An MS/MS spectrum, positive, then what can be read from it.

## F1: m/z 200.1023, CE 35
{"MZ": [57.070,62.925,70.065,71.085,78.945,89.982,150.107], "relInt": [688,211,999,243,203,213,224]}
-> C8H14N3O3+; most likely C8H13N3O3 as [M+H]+. No structure assigned. Likely class: Carboxylic acids and derivatives. A better scan would help confirm this. (p = 0.90) The spectrum may be mixed. Retention 4.6 min.
Fragment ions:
57.070 C4H9+ (loss of C4H5N3O3)
70.065 C4H8N+ (loss of C4H6N2O3)
71.085 C5H11+ (loss of C3H3N3O3)
Ranked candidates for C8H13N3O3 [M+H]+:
1-(2-formamidoacetyl)pyrrolidine-2-carboxamide, NC(=O)C1CCCN1C(=O)CNC=O, p=38%
other, p=62%

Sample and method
Organism: Homo sapiens
Acquired on: Obitrap ID-X Tribrid
This injection: clinical group: deceased body donor; time: 834 days post-mortem; decomposition stage: Skeletonised; material: tibial bone; method: HILIC, positive ESI, metabolomics
Dataset: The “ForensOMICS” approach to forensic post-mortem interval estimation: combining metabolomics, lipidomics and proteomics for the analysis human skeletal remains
